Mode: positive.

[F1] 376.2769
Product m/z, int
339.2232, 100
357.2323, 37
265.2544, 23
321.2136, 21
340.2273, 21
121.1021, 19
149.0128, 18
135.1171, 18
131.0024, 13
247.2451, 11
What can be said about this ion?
Fragments with one fitting formula: 121.1021 C9H13+. Observed at 8.1 min.

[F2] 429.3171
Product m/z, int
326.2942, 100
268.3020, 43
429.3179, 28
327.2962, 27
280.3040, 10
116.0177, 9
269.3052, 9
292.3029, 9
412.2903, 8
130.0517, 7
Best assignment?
C23H45N2O3S+; most likely C23H44N2O3S as [M+H]+. No structure assigned. Likely class: Carboxylic acids and derivatives. Observed at 8.7 min.
Chance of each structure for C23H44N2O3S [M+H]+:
0.10 CCCCCCCCCCCCCCCCCC1NC(C(=O)NCC(=O)O)CS1 (in silico)
0.07 CCCCCCCCC=CCCCCCCCCNC(CS)C(=O)NCC(=O)O (in silico)
0.83 other

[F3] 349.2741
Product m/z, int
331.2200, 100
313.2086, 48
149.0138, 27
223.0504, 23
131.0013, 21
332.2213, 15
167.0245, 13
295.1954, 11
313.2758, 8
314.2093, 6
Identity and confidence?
Best ion formula, uncertain: C20H38NaO3+. This ion alone may not settle the call. Some main peaks are unassigned, so the spectrum may be mixed. Observed at 7.9 min.

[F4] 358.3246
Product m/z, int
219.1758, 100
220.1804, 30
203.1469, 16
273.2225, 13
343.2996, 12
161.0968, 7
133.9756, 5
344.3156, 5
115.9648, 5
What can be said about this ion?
Candidate ion formulas, none certain: C23H40N3+, score 0.13. Observed at 10.3 min.

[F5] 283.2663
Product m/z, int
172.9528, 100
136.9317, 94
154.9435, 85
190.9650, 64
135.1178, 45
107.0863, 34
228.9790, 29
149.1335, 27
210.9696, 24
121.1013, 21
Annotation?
Best ion formula, uncertain: C18H35O2+. A better scan would help confirm this. Some main peaks are unassigned, so the spectrum may be mixed. Observed at 7.1 min.

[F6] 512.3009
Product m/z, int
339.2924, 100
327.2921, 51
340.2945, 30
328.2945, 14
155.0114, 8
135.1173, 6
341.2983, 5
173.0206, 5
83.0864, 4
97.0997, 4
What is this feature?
Composition C23H47NO9P+; not identified further. Likely class: Glycerophospholipids. A better scan would help confirm this. Observed at 6.7 min.

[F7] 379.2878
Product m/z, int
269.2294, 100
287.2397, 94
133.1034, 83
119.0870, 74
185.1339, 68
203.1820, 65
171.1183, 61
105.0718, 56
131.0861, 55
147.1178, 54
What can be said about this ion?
C23H39O4+; most likely C23H38O4 as [M+H]+. No structure assigned. Likely class: Glycerolipids. Observed at 7.6 min.

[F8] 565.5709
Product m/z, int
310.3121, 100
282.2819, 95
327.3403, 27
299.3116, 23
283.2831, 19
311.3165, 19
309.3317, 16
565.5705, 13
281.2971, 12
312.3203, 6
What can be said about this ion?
Tentatively N-[2-(hexadecanoylamino)ethyl]octadecanamide, CCCCCCCCCCCCCCCCCC(=O)NCCNC(=O)CCCCCCCCCCCCCCC or a related isomer (C36H72N2O2, [M+H]+). A better scan would help confirm this. Observed at 9.5 min.
Chance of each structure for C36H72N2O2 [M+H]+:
0.69 N-[2-(hexadecanoylamino)ethyl]octadecanamide, CCCCCCCCCCCCCCCCCC(=O)NCCNC(=O)CCCCCCCCCCCCCCC
0.31 other

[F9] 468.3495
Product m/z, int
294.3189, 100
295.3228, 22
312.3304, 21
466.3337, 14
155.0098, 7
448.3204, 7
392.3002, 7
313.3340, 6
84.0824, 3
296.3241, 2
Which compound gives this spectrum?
Likely the lipid LPE O-18:0 (C23H50NO6P, [M+H]+). Observed at 7.2 min.

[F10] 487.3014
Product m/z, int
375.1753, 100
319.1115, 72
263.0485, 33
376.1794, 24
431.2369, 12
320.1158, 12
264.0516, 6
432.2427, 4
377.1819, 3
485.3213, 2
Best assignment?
Tentatively CC(C)(C)c1cc2c(c(C(C)(C)C)c1)OP(=O)(O)Oc1c(cc(C(C)(C)C)cc1C(C)(C)C)C2 (C29H43O4P, [M+H]+). Likely class: Organic phosphoric acids and derivatives. Observed at 7.7 min.
Chance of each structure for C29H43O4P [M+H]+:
0.58 CC(C)(C)c1cc2c(c(C(C)(C)C)c1)OP(=O)(O)Oc1c(cc(C(C)(C)C)cc1C(C)(C)C)C2
0.42 other

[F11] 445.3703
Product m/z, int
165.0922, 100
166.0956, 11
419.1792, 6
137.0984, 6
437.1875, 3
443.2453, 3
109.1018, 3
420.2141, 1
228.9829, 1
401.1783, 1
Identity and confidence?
Best ion formula, uncertain: C29H49O3+. A better scan would help confirm this. Observed at 6.6 min.

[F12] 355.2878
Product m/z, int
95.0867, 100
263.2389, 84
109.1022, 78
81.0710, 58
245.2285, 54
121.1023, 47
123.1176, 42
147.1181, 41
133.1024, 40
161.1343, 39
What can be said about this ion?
C21H39O4+; most likely C21H38O4 as [M+H]+. No structure assigned. Observed at 7.7 min.

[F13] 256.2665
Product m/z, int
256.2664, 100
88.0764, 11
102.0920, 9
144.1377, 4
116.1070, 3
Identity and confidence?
Tentatively Palmitamide, CCCCCCCCCCCCCCCC(N)=O or a related isomer (C16H33NO, [M+H]+). Likely class: Fatty Acyls. A better scan would help confirm this. Observed at 7.8 min.
Chance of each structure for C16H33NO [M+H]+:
0.24 Palmitamide, CCCCCCCCCCCCCCCC(N)=O
0.04 N-ethyltetradecanamide, CCCCCCCCCCCCCC(=O)NCC
0.72 other

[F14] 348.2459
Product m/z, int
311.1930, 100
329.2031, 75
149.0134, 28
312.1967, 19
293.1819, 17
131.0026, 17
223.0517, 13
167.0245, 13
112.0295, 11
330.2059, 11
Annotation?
Unassigned. Observed at 7.4 min.

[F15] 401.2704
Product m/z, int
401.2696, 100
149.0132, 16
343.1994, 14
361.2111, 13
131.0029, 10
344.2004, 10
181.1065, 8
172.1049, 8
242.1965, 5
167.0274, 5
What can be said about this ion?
Composition C23H38NaO4+; not identified further. This ion alone may not settle the call. Observed at 7.6 min.

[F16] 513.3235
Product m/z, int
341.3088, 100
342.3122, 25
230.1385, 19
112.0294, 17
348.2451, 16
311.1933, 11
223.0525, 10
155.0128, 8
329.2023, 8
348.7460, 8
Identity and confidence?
Tentatively the lipid LPG 18:0 (C24H49O9P, [M+H]+). Observed at 7.3 min.

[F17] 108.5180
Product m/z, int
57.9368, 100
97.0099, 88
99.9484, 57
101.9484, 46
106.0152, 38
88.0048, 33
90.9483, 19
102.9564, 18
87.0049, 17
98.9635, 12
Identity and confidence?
Reads as inorganic or metal-containing ion. A better scan would help confirm this. Observed at 12.3 min.

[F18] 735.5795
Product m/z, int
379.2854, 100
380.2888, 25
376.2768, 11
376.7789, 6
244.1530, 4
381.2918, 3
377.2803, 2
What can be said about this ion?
Best ion formula, uncertain: C42H80NaO8+. A better scan would help confirm this. Observed at 8.0 min.

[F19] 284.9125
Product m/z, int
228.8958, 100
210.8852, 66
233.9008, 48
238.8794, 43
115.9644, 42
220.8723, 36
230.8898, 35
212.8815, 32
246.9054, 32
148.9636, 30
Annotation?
Reads as inorganic or metal-containing ion. Observed at 11.0 min.

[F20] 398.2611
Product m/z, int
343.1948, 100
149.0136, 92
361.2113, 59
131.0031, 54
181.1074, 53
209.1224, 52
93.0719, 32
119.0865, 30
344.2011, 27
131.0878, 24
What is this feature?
Fragments with one fitting formula: 93.0719 C7H9+. Observed at 7.6 min.

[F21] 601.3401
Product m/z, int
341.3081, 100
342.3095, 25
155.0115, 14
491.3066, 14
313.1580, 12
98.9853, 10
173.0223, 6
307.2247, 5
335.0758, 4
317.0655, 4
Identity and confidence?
Likely the lipid LPI 18:0 (C27H53O12P, [M+H]+). Observed at 6.9 min.

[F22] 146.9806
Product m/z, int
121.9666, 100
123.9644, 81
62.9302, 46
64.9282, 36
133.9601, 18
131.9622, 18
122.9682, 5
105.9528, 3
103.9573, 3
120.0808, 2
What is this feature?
Reads as inorganic or metal-containing ion. Observed at 12.1 min.

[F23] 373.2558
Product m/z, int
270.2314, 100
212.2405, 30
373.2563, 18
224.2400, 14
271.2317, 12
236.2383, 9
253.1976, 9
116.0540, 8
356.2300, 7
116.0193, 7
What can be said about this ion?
Best ion formula, uncertain: C19H37N2O3S+. Likely class: Carboxylic acids and derivatives. Observed at 7.2 min.
Chance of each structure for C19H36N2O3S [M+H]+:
0.17 CCCCCCCCCCCCCC1NC(C(=O)NCC(=O)O)CS1 (in silico)
0.83 other

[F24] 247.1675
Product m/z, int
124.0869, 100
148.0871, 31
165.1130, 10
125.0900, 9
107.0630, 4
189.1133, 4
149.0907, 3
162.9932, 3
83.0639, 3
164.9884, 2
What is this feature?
Best ion formula, uncertain: C12H19N6+. Observed at 12.1 min.

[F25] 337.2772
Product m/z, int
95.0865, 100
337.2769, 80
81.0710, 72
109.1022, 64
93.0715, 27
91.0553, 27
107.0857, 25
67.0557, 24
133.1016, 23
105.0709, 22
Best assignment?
Tentatively the lipid MG 18:2 (C21H38O4, [M+H-H2O]+). Observed at 7.7 min.

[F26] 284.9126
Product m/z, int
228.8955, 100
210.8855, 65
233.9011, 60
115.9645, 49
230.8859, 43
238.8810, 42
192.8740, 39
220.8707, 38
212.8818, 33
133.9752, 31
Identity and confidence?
Reads as inorganic or metal-containing ion. Observed at 10.5 min.

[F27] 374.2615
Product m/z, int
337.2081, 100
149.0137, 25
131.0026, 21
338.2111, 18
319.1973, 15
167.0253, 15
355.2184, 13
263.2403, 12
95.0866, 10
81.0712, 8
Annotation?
Fragments with one fitting formula: 95.0866 C7H11+, 81.0712 C6H9+. Observed at 7.6 min.

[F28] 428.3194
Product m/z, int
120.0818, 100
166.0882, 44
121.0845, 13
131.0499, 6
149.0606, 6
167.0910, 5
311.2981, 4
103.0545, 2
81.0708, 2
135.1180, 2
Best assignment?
Tentatively the lipid FA 18:2 amide of phenylalanine (C27H41NO3, [M+H]+). A better scan would help confirm this. Observed at 8.1 min.

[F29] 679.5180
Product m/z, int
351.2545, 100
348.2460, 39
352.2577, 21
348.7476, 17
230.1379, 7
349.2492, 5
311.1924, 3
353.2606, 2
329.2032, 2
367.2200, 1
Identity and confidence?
Likely the lipid MG 16:1 (C19H36O4, [2M+Na]+). This ion alone may not settle the call. Observed at 7.4 min.

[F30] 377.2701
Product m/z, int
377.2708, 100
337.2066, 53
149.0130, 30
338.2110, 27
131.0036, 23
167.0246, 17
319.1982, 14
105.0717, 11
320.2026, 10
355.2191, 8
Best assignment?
Composition C21H38NaO4+; not identified further. This ion alone may not settle the call. Some main peaks are unassigned, so the spectrum may be mixed. Observed at 7.6 min.

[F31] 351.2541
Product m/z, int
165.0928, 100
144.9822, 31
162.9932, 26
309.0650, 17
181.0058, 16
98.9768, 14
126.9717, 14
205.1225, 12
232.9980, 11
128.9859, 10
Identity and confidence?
Composition C19H36NaO4+; not identified further. This ion alone may not settle the call. Observed at 7.4 min.

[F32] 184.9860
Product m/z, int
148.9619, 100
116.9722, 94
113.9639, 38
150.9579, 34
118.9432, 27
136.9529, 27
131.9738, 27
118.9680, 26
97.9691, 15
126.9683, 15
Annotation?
Reads as inorganic or metal-containing ion. Observed at 12.3 min.

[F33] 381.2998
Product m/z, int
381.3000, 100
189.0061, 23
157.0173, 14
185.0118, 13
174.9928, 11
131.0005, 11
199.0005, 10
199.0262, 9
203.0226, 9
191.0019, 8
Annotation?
Best ion formula, uncertain: C21H42NaO4+. This ion alone may not settle the call. Observed at 8.5 min.

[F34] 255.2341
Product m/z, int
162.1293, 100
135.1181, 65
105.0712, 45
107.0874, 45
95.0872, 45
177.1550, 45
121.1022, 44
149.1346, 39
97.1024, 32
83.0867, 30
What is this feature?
Best ion formula, uncertain: C16H31O2+. A better scan would help confirm this. Observed at 7.9 min.

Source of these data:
Organism: Mus musculus
Acquired on: impact
This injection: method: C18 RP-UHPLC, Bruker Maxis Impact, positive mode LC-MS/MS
